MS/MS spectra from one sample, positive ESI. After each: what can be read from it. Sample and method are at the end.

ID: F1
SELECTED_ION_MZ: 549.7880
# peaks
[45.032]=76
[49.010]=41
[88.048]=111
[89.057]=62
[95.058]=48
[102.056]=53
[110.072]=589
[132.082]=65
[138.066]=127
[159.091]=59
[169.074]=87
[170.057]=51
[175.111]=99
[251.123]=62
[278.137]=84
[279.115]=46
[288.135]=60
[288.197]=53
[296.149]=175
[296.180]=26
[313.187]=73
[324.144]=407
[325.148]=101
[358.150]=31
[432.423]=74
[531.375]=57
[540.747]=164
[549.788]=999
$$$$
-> Small ions: 159.091 C10H11N2+, 102.056 C4H8NO2+, 45.032 C2H5O+. Formula: undetermined. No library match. Elutes at 2638 s.

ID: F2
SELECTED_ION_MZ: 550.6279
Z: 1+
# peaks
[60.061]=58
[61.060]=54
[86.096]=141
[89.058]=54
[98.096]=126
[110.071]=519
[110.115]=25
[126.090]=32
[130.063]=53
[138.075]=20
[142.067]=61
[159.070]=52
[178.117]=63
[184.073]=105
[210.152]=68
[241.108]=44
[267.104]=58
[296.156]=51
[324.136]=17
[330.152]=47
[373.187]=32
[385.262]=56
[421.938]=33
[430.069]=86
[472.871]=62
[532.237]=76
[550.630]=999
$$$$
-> Small ions: 98.096 C6H12N+, 86.096 C5H12N+. Formula: undetermined. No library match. Elutes at 2631 s.

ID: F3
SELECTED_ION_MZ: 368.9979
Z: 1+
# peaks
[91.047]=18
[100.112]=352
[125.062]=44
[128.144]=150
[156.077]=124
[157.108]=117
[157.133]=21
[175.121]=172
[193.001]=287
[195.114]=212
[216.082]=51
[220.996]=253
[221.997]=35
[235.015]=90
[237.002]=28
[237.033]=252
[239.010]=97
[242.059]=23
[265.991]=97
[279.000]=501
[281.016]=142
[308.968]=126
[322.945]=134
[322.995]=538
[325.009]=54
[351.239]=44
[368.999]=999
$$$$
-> Losses from the precursor: CO2 to 325.009, CH2O2 to 322.995. Small ions: 128.144 C8H18N+, 100.112 C6H14N+. Formula: undetermined. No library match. Elutes at 2556 s.

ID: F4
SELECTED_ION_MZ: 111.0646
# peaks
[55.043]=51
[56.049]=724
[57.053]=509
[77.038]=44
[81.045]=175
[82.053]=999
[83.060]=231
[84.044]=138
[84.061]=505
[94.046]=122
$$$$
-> Small ions: 83.060 C4H7N2+, 81.045 C4H5N2+, 56.049 C3H6N+. Formula: undetermined. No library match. Elutes at 2504 s.

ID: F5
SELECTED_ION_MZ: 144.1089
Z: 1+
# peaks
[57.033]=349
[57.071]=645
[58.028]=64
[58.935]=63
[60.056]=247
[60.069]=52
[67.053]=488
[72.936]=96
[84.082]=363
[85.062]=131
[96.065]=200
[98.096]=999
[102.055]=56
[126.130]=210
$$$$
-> Formula: undetermined. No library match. Elutes at 2712 s.

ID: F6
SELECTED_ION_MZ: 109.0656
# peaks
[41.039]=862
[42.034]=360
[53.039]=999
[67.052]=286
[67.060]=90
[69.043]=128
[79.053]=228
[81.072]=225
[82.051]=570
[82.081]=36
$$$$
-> Losses from the precursor: CO to 81.072. Small ions: 53.039 C4H5+, 42.034 C2H4N+, 41.039 C3H5+. Formula: undetermined. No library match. Elutes at 2516 s.

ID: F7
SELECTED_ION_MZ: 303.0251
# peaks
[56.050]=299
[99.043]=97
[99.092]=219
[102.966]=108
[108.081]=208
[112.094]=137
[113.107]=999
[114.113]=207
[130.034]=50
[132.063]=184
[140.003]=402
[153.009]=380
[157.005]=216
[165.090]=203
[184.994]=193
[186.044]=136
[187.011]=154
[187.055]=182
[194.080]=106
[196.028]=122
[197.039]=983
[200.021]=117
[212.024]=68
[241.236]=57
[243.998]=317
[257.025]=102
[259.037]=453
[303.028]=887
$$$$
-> Losses from the precursor: CO2 to 259.037. Small ions: 99.092 C5H11N2+, 56.050 C3H6N+. Formula: undetermined. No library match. Elutes at 2475 s.

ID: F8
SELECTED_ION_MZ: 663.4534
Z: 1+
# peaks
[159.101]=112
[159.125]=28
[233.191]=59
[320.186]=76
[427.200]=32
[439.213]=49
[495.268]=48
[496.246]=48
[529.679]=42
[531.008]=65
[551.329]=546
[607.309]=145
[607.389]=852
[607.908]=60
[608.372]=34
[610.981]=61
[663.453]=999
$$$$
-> [M+H]+ of C42H63O4P; a weak lead is Tris(2,4-di-tert-butylphenyl)phosphate, CC(C)(C)c1ccc(OP(=O)(Oc2ccc(C(C)(C)C)cc2C(C)(C)C)Oc2ccc(C(C)(C)C)cc2C(C)(C)C)c(C(C)(C)C)c1 or something close to it. Estimated probability 0.67. Elutes at 2619 s.
Structure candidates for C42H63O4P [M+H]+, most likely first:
- 0.43 Tris(2,4-di-tert-butylphenyl)phosphate, CC(C)(C)c1ccc(OP(=O)(Oc2ccc(C(C)(C)C)cc2C(C)(C)C)Oc2ccc(C(C)(C)C)cc2C(C)(C)C)c(C(C)(C)C)c1
- 0.03 CC(C)(C)c1cc(OP(=O)(Oc2ccc(C(C)(C)C)cc2C(C)(C)C)Oc2ccc(C(C)(C)C)cc2C(C)(C)C)cc(C(C)(C)C)c1
- 0.54 none of these
Assigned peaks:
- m/z 663.453 precursor
- m/z 607.389 C38H56O4P+ (C4H8 lost)
- m/z 551.329 C34H48O4P+ (C8H16 lost)
- m/z 495.268 C30H40O4P+ (C12H24 lost)
- m/z 233.191 C16H25O+

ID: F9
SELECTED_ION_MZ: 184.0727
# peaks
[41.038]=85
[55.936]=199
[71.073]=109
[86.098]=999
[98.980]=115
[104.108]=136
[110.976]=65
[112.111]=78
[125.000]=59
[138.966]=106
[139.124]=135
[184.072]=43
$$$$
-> Composition C5H15NO4P+; not identified further. Elutes at 2576 s.

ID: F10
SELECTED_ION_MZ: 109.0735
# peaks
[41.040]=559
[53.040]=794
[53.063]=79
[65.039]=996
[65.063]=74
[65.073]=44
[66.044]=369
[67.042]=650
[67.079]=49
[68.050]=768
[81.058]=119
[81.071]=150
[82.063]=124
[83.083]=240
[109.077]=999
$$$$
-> Losses from the precursor: HCN to 82.063. Formula: undetermined. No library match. Elutes at 2565 s.

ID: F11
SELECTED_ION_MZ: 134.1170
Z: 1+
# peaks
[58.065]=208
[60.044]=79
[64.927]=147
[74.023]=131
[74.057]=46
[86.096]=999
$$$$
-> C6H16NO2+; most likely C6H15NO2 as [M+H]+. No structure assigned. Estimated probability 0.90. Elutes at 2630 s.
Assigned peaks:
- m/z 86.096 C5H12N+ (CH4O2 lost)
- m/z 60.044 C2H6NO+ (C4H10O lost)
- m/z 58.065 C3H8N+ (C3H8O2 lost)

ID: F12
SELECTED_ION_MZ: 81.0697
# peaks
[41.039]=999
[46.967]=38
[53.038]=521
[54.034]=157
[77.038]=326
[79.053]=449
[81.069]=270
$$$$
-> Tentative composition C6H9+. Estimated probability 0.73. Elutes at 2492 s.
Assigned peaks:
- m/z 81.069 precursor
- m/z 53.038 C4H5+ (C2H4 lost)
- m/z 41.039 C3H5+ (C3H4 lost)

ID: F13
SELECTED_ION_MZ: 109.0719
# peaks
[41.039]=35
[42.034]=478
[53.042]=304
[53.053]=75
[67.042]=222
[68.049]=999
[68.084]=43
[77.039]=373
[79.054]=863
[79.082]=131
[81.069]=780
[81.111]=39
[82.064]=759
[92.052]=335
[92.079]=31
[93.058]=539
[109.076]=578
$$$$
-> Small ions: 42.034 C2H4N+. Formula: undetermined. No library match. Elutes at 2563 s.

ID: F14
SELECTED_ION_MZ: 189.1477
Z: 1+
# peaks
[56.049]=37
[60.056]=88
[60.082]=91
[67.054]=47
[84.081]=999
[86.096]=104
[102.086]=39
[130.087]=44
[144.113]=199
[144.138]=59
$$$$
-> Formula: undetermined. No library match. Elutes at 2707 s.

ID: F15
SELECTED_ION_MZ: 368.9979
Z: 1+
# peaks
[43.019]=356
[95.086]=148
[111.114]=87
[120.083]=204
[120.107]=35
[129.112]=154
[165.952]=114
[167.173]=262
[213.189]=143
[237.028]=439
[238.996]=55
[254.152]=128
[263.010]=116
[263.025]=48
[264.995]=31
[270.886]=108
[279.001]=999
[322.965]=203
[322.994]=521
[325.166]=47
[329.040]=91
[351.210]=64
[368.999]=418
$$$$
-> Losses from the precursor: CH2O2 to 322.994. Small ions: 95.086 C7H11+. Formula: undetermined. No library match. Elutes at 2587 s.

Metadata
Organism or sample type: Homo sapiens
MS platform: 6545 Q-TOF LC/MS
Gradient duration: 120 min
Dose: 10 uL injection
Project: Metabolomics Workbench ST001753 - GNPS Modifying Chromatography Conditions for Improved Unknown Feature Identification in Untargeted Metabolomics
Keywords: GNPS
